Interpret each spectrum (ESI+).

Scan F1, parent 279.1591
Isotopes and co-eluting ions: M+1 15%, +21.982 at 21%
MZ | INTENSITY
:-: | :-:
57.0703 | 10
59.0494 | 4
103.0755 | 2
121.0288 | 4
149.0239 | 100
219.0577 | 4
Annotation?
[M+H]+ of C16H22O4; probably Dibutyl phthalate, CCCCOC(=O)c1ccccc1C(=O)OCCCC or a near isomer. Elutes at 6.1 min. CE 35.
Assigned peaks: 57.0703 C4H9+ | 121.0288 C7H5O2+ | 149.0239 C8H5O3+
Structure candidates for C16H22O4 [M+H]+, most likely first: Dibutyl phthalate, CCCCOC(=O)c1ccccc1C(=O)OCCCC, p=0.81 | Diisobutyl phthalate, CC(C)COC(=O)c1ccccc1C(=O)OCC(C)C, p=0.06 | other, p=0.13

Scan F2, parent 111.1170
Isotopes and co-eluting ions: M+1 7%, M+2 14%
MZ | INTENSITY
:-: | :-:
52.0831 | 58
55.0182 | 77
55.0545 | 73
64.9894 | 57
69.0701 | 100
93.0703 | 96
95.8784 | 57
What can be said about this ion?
Ion formula C8H15+; adduct and structure open. Some main peaks are unassigned, so the spectrum may be mixed. Elutes at 6.1 min. CE 35.

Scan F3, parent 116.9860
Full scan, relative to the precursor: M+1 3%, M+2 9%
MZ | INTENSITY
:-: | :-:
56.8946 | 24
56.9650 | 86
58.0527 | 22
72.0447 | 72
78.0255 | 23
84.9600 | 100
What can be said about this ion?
Likely inorganic or metal-containing ion. This scan alone may not settle the call. Elutes at 6.1 min. CE 35.

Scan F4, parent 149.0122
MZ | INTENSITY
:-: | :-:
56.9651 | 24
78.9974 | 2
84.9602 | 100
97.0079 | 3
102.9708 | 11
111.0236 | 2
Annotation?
Reads as calcium adduct ion (CaC3H9O4+). The spectrum may be mixed. Elutes at 6.1 min. CE 35.

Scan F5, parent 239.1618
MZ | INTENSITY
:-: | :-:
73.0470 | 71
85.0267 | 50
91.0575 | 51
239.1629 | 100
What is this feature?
Likely siloxane background ion. This scan alone may not settle the call. The spectrum may be mixed. Elutes at 6.1 min. CE 35.

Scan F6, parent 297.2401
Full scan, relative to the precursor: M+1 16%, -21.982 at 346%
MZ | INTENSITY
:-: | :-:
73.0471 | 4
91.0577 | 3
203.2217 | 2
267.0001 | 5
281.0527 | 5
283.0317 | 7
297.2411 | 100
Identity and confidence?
Ion formula C16H34NaO3+; adduct and structure open. Another ion of the same compound would help confirm this. Elutes at 6.1 min. CE 35.

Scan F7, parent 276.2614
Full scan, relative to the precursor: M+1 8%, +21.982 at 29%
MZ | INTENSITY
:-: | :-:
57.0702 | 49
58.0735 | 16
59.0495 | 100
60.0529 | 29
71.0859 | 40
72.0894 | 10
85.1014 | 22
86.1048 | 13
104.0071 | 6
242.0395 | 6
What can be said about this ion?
Ion C16H35O3+, likely [M+H]+ of C16H34O3; structure open. What was isolated is the M+1 isotope of that ion. Elutes at 6.1 min. CE 35.

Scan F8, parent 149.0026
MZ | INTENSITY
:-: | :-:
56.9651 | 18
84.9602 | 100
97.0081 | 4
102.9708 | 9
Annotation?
Reads as calcium adduct ion (CaC5H5N2O+). The spectrum may be mixed. Elutes at 6.1 min. CE 35.

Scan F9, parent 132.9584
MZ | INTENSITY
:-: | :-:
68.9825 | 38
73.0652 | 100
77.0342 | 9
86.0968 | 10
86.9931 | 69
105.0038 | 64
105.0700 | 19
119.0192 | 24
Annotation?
Formula: undetermined. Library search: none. The spectrum may be mixed. Elutes at 6.1 min. CE 35.

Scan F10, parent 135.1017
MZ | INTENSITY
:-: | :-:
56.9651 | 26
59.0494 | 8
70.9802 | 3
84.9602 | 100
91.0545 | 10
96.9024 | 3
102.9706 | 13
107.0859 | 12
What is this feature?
Ion formula probably C6H15O3+. Some main peaks are unassigned, so the spectrum may be mixed. The spectrum may be mixed. Elutes at 6.1 min. CE 35.

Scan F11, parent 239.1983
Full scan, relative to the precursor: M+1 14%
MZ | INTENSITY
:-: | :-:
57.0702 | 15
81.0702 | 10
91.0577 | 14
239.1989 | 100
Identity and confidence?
Ion formula probably C13H28NaO2+. Elutes at 6.1 min. CE 35.
Assigned peaks: 57.0702 C4H9+ | 81.0702 C6H9+ | 239.1989 precursor
Structure candidates for C13H28O2 [M+Na]+, most likely first: Acetaldehyde hexyl isoamyl acetal, CCCCCCOC(C)OCCC(C)C, p=0.33 | other, p=0.67

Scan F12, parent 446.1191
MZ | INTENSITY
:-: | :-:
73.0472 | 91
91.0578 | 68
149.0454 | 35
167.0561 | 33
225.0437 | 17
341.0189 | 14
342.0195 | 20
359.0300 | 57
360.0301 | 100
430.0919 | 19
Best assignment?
Likely siloxane background ion. Elutes at 6.1 min. CE 35.

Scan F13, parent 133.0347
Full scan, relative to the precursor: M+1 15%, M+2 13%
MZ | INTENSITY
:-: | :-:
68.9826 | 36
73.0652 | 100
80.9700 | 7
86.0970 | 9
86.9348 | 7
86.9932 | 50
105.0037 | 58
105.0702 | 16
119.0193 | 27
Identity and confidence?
Reads as magnesium adduct ion (MgC3H9O4+). Elutes at 6.1 min. CE 35.

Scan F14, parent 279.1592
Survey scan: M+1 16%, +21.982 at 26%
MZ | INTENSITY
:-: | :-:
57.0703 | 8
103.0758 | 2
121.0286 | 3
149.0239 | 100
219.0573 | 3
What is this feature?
[M+H]+ of C16H22O4; probably Dibutyl phthalate, CCCCOC(=O)c1ccccc1C(=O)OCCCC or a near isomer. Elutes at 6.1 min. CE 35.
Assigned peaks: 57.0703 C4H9+ | 149.0239 C8H5O3+
Structure candidates for C16H22O4 [M+H]+, most likely first: Dibutyl phthalate, CCCCOC(=O)c1ccccc1C(=O)OCCCC, p=0.82 | Diisobutyl phthalate, CC(C)COC(=O)c1ccccc1C(=O)OCC(C)C, p=0.06 | other, p=0.12

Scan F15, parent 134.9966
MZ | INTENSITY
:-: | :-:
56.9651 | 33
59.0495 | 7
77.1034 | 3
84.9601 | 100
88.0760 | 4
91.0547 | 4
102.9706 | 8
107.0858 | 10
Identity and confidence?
Reads as calcium adduct ion (CaC2H7O4+). The spectrum may be mixed. Elutes at 6.1 min. CE 35.

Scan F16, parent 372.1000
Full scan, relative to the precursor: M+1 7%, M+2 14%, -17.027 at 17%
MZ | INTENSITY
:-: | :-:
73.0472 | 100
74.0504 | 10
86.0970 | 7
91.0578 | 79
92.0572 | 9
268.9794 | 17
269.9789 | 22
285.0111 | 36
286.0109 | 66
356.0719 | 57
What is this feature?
Small ions: 86.0970 C5H12N+. Formula: undetermined. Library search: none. Elutes at 6.2 min. CE 35.

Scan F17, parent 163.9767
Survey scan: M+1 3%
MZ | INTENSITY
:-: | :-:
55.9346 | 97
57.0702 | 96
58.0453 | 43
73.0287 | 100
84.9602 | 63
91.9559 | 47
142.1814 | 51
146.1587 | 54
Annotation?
Reads as iron adduct ion (FeC3H8O4+). Elutes at 6.2 min. CE 35.

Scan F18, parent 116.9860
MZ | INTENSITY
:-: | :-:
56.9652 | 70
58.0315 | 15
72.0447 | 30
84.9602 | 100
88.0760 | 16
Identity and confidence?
Likely inorganic or metal-containing ion. Elutes at 6.2 min. CE 35.

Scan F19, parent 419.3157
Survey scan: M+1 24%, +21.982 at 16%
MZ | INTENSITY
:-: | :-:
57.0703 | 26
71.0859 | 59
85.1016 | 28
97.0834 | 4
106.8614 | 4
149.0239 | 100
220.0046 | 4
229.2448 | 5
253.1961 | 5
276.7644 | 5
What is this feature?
Candidate ion formulas, none certain: C26H43O4+ (65% of fragment height). Top candidate: [M+H]+ of C26H42O4. If C26H43O4+: fragments: 149.0239 C8H5O3+, 85.1016 C6H13+, 71.0859 C5H11+, 57.0703 C4H9+. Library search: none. Elutes at 6.2 min. CE 35.

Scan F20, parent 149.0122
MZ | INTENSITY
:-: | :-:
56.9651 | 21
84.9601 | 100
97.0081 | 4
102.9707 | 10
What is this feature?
Reads as calcium adduct ion (CaC3H9O4+). The spectrum may be mixed. Elutes at 6.2 min. CE 35.

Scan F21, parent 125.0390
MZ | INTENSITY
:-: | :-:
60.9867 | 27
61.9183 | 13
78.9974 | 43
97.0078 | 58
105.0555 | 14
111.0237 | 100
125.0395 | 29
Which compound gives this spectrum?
Reads as aluminium adduct ion (AlC2H10O4+). Elutes at 6.2 min. CE 35.

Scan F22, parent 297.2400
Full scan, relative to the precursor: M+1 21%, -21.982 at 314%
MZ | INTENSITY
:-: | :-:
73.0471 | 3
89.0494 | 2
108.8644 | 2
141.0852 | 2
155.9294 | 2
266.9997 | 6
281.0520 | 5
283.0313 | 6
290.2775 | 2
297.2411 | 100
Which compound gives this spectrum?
Ion formula C16H34NaO3+; adduct and structure open. Another ion of the same compound would help confirm this. Elutes at 6.2 min. CE 35.

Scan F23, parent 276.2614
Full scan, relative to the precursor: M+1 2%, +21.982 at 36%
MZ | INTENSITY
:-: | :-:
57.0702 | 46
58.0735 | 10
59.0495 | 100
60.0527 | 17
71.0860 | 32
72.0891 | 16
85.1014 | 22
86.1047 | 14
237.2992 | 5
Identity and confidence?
Ion C16H35O3+, likely [M+H]+ of C16H34O3; structure open. What was isolated is the M+1 isotope of that ion. Elutes at 6.2 min. CE 35.

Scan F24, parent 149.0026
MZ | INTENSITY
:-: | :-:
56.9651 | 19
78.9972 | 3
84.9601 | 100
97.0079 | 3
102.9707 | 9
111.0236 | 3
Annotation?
Reads as calcium adduct ion (CaC5H5N2O+). The spectrum may be mixed. Elutes at 6.2 min. CE 35.

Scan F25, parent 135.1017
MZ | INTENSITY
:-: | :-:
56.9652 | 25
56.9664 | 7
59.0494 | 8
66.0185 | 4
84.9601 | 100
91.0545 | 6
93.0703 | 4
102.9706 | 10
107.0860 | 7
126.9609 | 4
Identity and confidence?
Ion formula probably C6H15O3+. Some main peaks are unassigned, so the spectrum may be mixed. The spectrum may be mixed. Elutes at 6.2 min. CE 35.

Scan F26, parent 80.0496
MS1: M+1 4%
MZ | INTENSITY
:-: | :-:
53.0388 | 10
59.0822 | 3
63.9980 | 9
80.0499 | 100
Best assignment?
Ion formula C5H6N+; adduct and structure open. Elutes at 6.2 min. CE 35.

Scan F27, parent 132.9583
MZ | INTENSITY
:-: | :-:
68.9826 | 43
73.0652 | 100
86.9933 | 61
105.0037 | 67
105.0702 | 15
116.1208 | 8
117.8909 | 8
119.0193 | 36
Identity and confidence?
Formula: undetermined. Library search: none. The spectrum may be mixed. Elutes at 6.2 min. CE 35.

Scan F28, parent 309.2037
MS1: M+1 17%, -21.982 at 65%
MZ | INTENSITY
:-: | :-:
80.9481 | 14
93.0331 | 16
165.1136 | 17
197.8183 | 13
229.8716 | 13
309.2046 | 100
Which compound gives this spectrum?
Ion formula C16H30NaO4+; adduct and structure open. Another ion of the same compound would help confirm this. Elutes at 6.2 min. CE 35.

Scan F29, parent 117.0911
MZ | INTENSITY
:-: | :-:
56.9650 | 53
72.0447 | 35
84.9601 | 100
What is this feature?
Ion C6H13O2+, likely [M+H]+ of C6H12O2; structure open. Some main peaks are unassigned, so the spectrum may be mixed. The spectrum may be mixed. Elutes at 6.2 min. CE 35.

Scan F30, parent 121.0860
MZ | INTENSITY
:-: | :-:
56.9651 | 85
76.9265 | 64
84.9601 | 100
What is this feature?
Ion C5H13O3+, likely [M+H]+ of C5H12O3; structure open. Some main peaks are unassigned, so the spectrum may be mixed. The spectrum may be mixed. Elutes at 6.2 min. CE 35.

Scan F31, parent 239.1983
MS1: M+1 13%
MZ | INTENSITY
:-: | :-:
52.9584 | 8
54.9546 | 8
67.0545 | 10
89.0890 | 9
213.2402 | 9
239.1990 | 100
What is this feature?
Ion formula probably C13H28NaO2+. Another ion of the same compound would help confirm this. Elutes at 6.2 min. CE 35.

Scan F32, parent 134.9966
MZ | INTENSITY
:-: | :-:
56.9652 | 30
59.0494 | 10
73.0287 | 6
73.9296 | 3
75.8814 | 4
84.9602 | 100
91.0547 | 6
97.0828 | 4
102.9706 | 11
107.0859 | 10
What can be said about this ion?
Reads as calcium adduct ion (CaC2H7O4+). The spectrum may be mixed. Elutes at 6.2 min. CE 35.

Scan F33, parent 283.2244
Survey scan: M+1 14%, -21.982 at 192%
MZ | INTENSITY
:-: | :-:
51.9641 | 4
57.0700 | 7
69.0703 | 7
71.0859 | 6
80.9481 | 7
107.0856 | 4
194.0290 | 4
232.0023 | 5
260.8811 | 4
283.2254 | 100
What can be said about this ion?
Ion formula C15H32NaO3+; adduct and structure open. Another ion of the same compound would help confirm this. Elutes at 6.2 min. CE 35.

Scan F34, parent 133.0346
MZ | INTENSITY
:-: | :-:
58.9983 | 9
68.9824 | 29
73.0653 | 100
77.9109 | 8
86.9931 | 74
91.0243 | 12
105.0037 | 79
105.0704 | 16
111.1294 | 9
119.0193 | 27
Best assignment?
Reads as magnesium adduct ion (MgC3H9O4+). The spectrum may be mixed. Elutes at 6.2 min. CE 35.

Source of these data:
Organism or sample type: Vibrio cholerae
MS platform: Thermo Fusion Orbitrap
Sample: strain: N16961 background; material: bacterial cells; method: rp pos; sample source: Bacterial origin; factor: mutanat
Title: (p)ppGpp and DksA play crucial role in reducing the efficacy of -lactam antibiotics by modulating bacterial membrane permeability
